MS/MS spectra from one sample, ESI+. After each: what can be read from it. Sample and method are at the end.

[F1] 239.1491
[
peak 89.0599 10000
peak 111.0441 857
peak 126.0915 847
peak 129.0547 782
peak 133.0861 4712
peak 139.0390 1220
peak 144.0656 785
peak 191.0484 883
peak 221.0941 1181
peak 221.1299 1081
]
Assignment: Fragments with one fitting formula: 126.0915 C7H12NO+, 89.0599 C4H9O2+. Tentative formulas, best first: C10H23O6+ (score 0.42, explains 43%). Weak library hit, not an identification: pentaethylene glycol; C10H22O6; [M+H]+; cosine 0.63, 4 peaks. It comes off at 1.8 min.

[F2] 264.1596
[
peak 111.0441 159 (C6H7O2+)
peak 160.1122 171 (C11H14N+)
peak 181.1466 186
peak 196.0970 1017 (C10H14NO3+ loss of C5H8)
peak 218.1174 398 (C13H16NO2+ loss of C2H6O)
peak 232.1179 188
peak 236.1282 166 (C13H18NO3+ loss of C2H4)
peak 246.1119 1044
peak 246.1507 153
peak 264.1596 10000 (precursor)
]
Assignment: Composition C15H22NO3+; not identified further. It comes off at 1.8 min.

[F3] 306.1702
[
peak 95.0492 130 (C6H7O+)
peak 96.0809 537 (C6H10N+)
peak 243.1351 192
peak 253.1071 144
peak 271.0822 155
peak 274.1451 504
peak 288.1273 177
peak 288.1619 180
peak 289.1204 186
peak 306.1704 10000 (precursor)
]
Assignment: Ion C17H24NO4+, likely [M+H]+ of C17H23NO4; structure open. It comes off at 1.8 min.
Possible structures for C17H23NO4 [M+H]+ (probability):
0.18 COC1CC=C2CCN3CCCC4(O)COC(=O)C=C4C23C1
0.82 not listed

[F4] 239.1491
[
peak 87.0442 245
peak 89.0599 10000 (C4H9O2+)
peak 111.0441 257
peak 133.0861 4407
peak 151.0973 271
peak 177.1140 304
peak 179.0826 286
peak 193.0974 309
peak 221.0941 773
peak 221.1300 823
]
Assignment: [M+H]+ of C10H22O6, probably pentaethylene glycol, OCCOCCOCCOCCOCCO. Class: Organooxygen compounds. It comes off at 1.9 min.
Possible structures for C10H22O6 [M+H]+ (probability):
0.78 pentaethylene glycol, OCCOCCOCCOCCOCCO
0.22 not listed

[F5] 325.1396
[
peak 140.0707 764 (C7H10NO2+)
peak 261.1232 711 (C14H17N2O3+ loss of CH2O2 + H2O)
peak 262.1077 783 (C14H16NO4+ loss of CH5NO2)
peak 279.1342 1356 (C14H19N2O4+ loss of CH2O2)
peak 289.1179 1201 (C15H17N2O4+ loss of 2 H2O)
peak 293.1137 705 (C14H17N2O5+ loss of CH4O)
peak 307.0930 1537
peak 307.1295 4495 (C15H19N2O5+ loss of H2O)
peak 308.1161 1992
peak 325.1407 10000 (precursor)
]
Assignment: Ion C15H21N2O6+, likely [M+H]+ of C15H20N2O6; structure open. It comes off at 1.9 min.

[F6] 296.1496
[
peak 88.0395 642 (C3H6NO2+)
peak 97.0286 1233 (C5H5O2+)
peak 127.0392 1442 (C6H7O3+)
peak 187.0606 750 (C8H11O5+)
peak 238.1075 689 (C12H16NO4+ loss of C3H6O)
peak 250.1449 966 (C14H20NO3+ loss of CH2O2)
peak 278.1035 1079
peak 278.1407 818
peak 279.1335 838
peak 296.1499 10000 (precursor)
]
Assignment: Ion C15H22NO5+, likely [M+H]+ of C15H21NO5; structure open. It comes off at 1.9 min.

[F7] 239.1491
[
peak 89.0599 10000 (C4H9O2+)
peak 133.0861 4355
peak 151.0968 350
peak 177.1134 396
peak 193.0976 226
peak 193.1348 246
peak 195.1245 213
peak 221.0941 488
peak 221.1295 615
peak 222.1111 211
]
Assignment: [M+H]+ of C10H22O6, probably pentaethylene glycol, OCCOCCOCCOCCOCCO. Class: Organooxygen compounds. It comes off at 2.0 min.
Possible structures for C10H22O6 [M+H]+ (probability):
0.83 pentaethylene glycol, OCCOCCOCCOCCOCCO
0.17 not listed

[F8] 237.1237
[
peak 87.0442 468 (C4H7O2+)
peak 122.0603 371 (C7H8NO+)
peak 138.1025 435
peak 191.1189 532 (C11H15N2O+ loss of CH2O2)
peak 195.0771 325 (C9H11N2O3+ loss of C3H6)
peak 205.0972 393 (C11H13N2O2+ loss of CH4O)
peak 219.0797 728
peak 219.1115 1708
peak 220.0965 653 (C12H14NO3+ loss of NH3)
peak 237.1238 10000 (precursor)
]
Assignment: Composition C12H17N2O3+; not identified further. It comes off at 2.0 min.

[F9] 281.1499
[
peak 207.1127 262 (C11H15N2O2+ loss of C3H6O2)
peak 221.0934 452
peak 235.1097 327
peak 245.1290 1201 (C14H17N2O2+ loss of 2 H2O)
peak 249.0876 489
peak 263.1036 1014
peak 263.1401 1777 (C14H19N2O3+ loss of H2O)
peak 264.0865 276
peak 264.1218 461
peak 281.1507 10000 (precursor)
]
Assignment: Composition C14H21N2O4+; not identified further. A better scan would help confirm this. It comes off at 2.0 min.

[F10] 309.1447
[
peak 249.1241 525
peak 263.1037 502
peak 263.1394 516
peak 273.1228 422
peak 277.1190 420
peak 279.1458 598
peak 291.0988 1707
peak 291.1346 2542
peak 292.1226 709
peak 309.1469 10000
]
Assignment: Mass differences fit H2O to 291.1346, CH2O2 to 263.1394, C2H6O to 263.1037, C2H4O2 to 249.1241. It comes off at 2.0 min.

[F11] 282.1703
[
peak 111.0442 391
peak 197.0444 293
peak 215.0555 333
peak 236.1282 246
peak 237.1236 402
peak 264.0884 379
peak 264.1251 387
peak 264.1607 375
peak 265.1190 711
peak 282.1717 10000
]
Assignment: Best ion formula, uncertain: C15H24NO4+. It comes off at 2.0 min.

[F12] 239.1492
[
peak 87.0443 158
peak 89.0599 10000 (C4H9O2+)
peak 107.0703 127
peak 133.0861 4219
peak 151.0969 334
peak 165.1026 140
peak 177.1130 378
peak 195.1241 245
peak 221.0943 307
peak 221.1295 403
]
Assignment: [M+H]+ of C10H22O6, probably pentaethylene glycol, OCCOCCOCCOCCOCCO. It comes off at 2.1 min.
Possible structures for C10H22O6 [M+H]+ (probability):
0.85 pentaethylene glycol, OCCOCCOCCOCCOCCO
0.15 not listed

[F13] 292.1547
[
peak 96.0809 308 (C6H10N+)
peak 110.0966 277 (C7H12N+)
peak 239.0920 201
peak 246.1104 240
peak 256.1362 182
peak 274.1097 403
peak 274.1447 1082 (C16H20NO3+ loss of H2O)
peak 275.1096 214
peak 275.1373 206
peak 292.1556 10000 (precursor)
]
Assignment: Ion C16H22NO4+, likely [M+H]+ of C16H21NO4; structure open. It comes off at 2.1 min.

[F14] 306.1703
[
peak 96.0810 883 (C6H10N+)
peak 228.1399 144
peak 253.1080 167
peak 271.0821 207
peak 271.1177 203
peak 274.1447 892 (C16H20NO3+ loss of CH4O)
peak 288.1333 255
peak 288.1634 148
peak 289.1203 191
peak 306.1706 10000 (precursor)
]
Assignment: [M+H]+ of C17H23NO4; a weak lead is COC1CC=C2CCN3CCCC4(O)COC(=O)C=C4C23C1 or something close to it. It comes off at 2.1 min.
Possible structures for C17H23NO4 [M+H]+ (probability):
0.19 COC1CC=C2CCN3CCCC4(O)COC(=O)C=C4C23C1
0.81 not listed

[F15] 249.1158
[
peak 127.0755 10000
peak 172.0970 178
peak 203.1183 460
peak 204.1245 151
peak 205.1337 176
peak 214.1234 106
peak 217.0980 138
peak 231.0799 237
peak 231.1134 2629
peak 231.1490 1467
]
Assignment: Fragments with one fitting formula: 127.0755 C7H11O2+. Tentative formulas, best first: C11H21O4S+ (score 0.10, explains 33%). It comes off at 2.2 min.

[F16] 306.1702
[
peak 96.0809 1650 (C6H10N+)
peak 119.0857 149 (C9H11+)
peak 191.0697 128 (C11H11O3+)
peak 228.1386 244 (C15H18NO+ loss of C2H6O3)
peak 253.1074 159
peak 256.1339 263 (C16H18NO2+ loss of CH6O2)
peak 274.1444 1331 (C16H20NO3+ loss of CH4O)
peak 288.1613 185
peak 289.1203 127
peak 306.1705 10000 (precursor)
]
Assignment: [M+H]+ of C17H23NO4; a weak lead is COC1CC=C2CCN3CCCC4(O)COC(=O)C=C4C23C1 or something close to it. It comes off at 2.2 min.
Possible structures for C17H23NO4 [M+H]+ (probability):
0.19 COC1CC=C2CCN3CCCC4(O)COC(=O)C=C4C23C1
0.81 not listed

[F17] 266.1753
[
peak 124.0759 119 (C7H10NO+)
peak 127.0391 167 (C6H7O3+)
peak 180.1385 320 (C11H18NO+ loss of C4H6O2)
peak 181.1462 173
peak 198.1127 1005 (C10H16NO3+ loss of C5H8)
peak 222.1855 182 (C14H24NO+ loss of CO2)
peak 248.0897 199
peak 248.1295 236
peak 249.1242 139
peak 266.1755 10000 (precursor)
]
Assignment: Best ion formula, uncertain: C15H24NO3+. It comes off at 2.2 min.

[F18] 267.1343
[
peak 166.0866 565 (C9H12NO2+)
peak 179.0823 386 (C9H11N2O2+ loss of C4H8O2)
peak 221.1293 573 (C12H17N2O2+ loss of CH2O2)
peak 222.1120 421 (C12H16NO3+ loss of CH3NO)
peak 231.1138 900 (C13H15N2O2+ loss of 2 H2O)
peak 235.1078 743 (C12H15N2O3+ loss of CH4O)
peak 249.0881 597
peak 249.1239 2681 (C13H17N2O3+ loss of H2O)
peak 250.1067 1036 (C13H16NO4+ loss of NH3)
peak 267.1345 10000 (precursor)
]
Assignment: Ion C13H19N2O4+, likely [M+H]+ of C13H18N2O4; structure open. It comes off at 2.3 min.

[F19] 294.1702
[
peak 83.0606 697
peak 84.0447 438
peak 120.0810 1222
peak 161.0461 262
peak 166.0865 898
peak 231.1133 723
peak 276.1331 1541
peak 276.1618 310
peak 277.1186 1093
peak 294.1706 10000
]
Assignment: Best ion formula, uncertain: C16H24NO4+. It comes off at 2.3 min.

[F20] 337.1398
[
peak 261.1247 500
peak 277.1193 679 (C14H17N2O4+ loss of C2H4O2)
peak 291.1344 1114 (C15H19N2O4+ loss of CH2O2)
peak 293.1502 619 (C15H21N2O4+ loss of CO2)
peak 301.1185 831 (C16H17N2O4+ loss of 2 H2O)
peak 305.1140 961 (C15H17N2O5+ loss of CH4O)
peak 319.1292 2998 (C16H19N2O5+ loss of H2O)
peak 319.1660 592
peak 320.1177 949
peak 337.1406 10000 (precursor)
]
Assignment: Ion C16H21N2O6+, likely [M+H]+ of C16H20N2O6; structure open. It comes off at 2.3 min.

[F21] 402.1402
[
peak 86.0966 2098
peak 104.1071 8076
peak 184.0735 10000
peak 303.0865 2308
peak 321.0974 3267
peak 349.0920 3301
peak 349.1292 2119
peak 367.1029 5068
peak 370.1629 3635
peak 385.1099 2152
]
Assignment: Mass differences fit H2O + NH3 to 367.1029. Tentative formulas, best first: C17H24NO10+ (score 0.55, explains 65%). Under C17H24NO10+: assigned ions: 367.1029 C17H19O9+, 349.0920 C17H17O8+, 321.0974 C16H17O7+, 303.0865 C16H15O6+. It comes off at 2.4 min.

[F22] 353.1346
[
peak 289.1162 1550 (C12H19NO7+•)
peak 307.1286 1897 (C15H19N2O5+ loss of CH2O2)
peak 317.1121 1902
peak 321.1087 1701 (C15H17N2O6+ loss of CH4O)
peak 321.1461 1353
peak 335.1237 6876 (C16H19N2O6+ loss of H2O)
peak 335.1616 2314
peak 336.1111 2341
peak 336.1516 1813
peak 353.1342 10000 (precursor)
]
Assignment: Composition C16H21N2O7+; not identified further. A better scan would help confirm this. It comes off at 2.4 min.

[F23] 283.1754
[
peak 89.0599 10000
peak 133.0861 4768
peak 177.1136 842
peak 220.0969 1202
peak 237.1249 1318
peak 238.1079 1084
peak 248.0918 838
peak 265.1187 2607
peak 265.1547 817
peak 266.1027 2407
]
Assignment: Fragments with one fitting formula: 89.0599 C4H9O2+. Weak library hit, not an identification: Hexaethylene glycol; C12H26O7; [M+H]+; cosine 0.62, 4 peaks. It comes off at 2.4 min.

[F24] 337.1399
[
peak 275.1386 529 (C15H19N2O3+ loss of CH2O3)
peak 277.1190 978 (C14H17N2O4+ loss of C2H4O2)
peak 291.1342 1170 (C15H19N2O4+ loss of CH2O2)
peak 301.1171 713
peak 305.1138 1338 (C15H17N2O5+ loss of CH4O)
peak 319.0920 734
peak 319.1292 3921 (C16H19N2O5+ loss of H2O)
peak 320.1170 1285
peak 320.1607 559
peak 337.1403 10000 (precursor)
]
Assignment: Ion C16H21N2O6+, likely [M+H]+ of C16H20N2O6; structure open. It comes off at 2.5 min.

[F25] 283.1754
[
peak 89.0599 10000 (C4H9O2+)
peak 133.0861 4727
peak 177.1128 852 (C8H17O4+)
peak 220.0971 534
peak 237.1247 596
peak 238.1081 542
peak 251.1035 336
peak 265.1193 1193
peak 265.1553 390
peak 266.1031 1078
]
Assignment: [M+H]+ of C12H26O7, probably Hexaethylene glycol, OCCOCCOCCOCCOCCOCCO. Class: Organooxygen compounds. It comes off at 2.5 min.
Possible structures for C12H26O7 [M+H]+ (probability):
0.82 Hexaethylene glycol, OCCOCCOCCOCCOCCOCCO
0.18 not listed

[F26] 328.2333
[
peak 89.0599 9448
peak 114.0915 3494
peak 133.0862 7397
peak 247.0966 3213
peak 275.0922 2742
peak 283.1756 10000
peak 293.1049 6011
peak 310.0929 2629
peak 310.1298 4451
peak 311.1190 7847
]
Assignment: Composition C14H34NO7+; not identified further. Some main peaks are unassigned, so the spectrum may be mixed. It comes off at 2.6 min.

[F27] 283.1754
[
peak 87.0443 260
peak 89.0599 10000 (C4H9O2+)
peak 133.0862 4595
peak 177.1127 693 (C8H17O4+)
peak 220.0972 352
peak 237.1251 298
peak 238.1084 324
peak 265.1197 786
peak 265.1552 249
peak 266.1033 587
]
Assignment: [M+H]+ of C12H26O7, probably Hexaethylene glycol, OCCOCCOCCOCCOCCOCCO. Class: Organooxygen compounds. It comes off at 2.6 min.
Possible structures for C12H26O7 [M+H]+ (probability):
0.83 Hexaethylene glycol, OCCOCCOCCOCCOCCOCCO
0.17 not listed

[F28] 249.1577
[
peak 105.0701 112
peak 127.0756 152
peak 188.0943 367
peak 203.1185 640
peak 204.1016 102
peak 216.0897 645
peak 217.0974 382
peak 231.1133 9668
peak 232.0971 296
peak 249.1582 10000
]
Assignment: Best ion formula, uncertain: C12H22N2NaO2+. Another ion of the same compound would help confirm this. It comes off at 2.7 min.

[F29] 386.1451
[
peak 259.0976 2786 (C15H15O4+)
peak 277.1077 2196 (C15H17O5+)
peak 287.0920 3914 (C16H15O5+ loss of CH9NO4)
peak 305.1028 5601 (C16H17O6+ loss of CH7NO3)
peak 323.1144 4131
peak 333.0975 6660 (C17H17O7+ loss of 2 H2O + NH3)
peak 333.1342 3638
peak 351.1092 10000
peak 351.1452 2808
peak 369.1179 6060 (C17H21O9+ loss of NH3)
]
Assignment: Ion C17H24NO9+, likely [M+NH4]+ of C17H20O9; structure open. It comes off at 2.7 min.

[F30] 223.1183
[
peak 87.0442 744 (C4H7O2+)
peak 89.0598 673 (C4H9O2+)
peak 95.0493 217
peak 103.0391 257
peak 117.0547 10000 (C5H9O3+)
peak 127.0755 231
peak 149.0237 235
peak 155.0705 350
peak 163.0976 358
peak 205.1346 345
]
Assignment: Ion C9H19O6+, likely [M+H]+ of C9H18O6; structure open. A better scan would help confirm this. It comes off at 2.7 min.

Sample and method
Source given for the study: Ocean Environmental Samples
Instrument: Q Exactive
Run details: method: Q Exactive
Dataset: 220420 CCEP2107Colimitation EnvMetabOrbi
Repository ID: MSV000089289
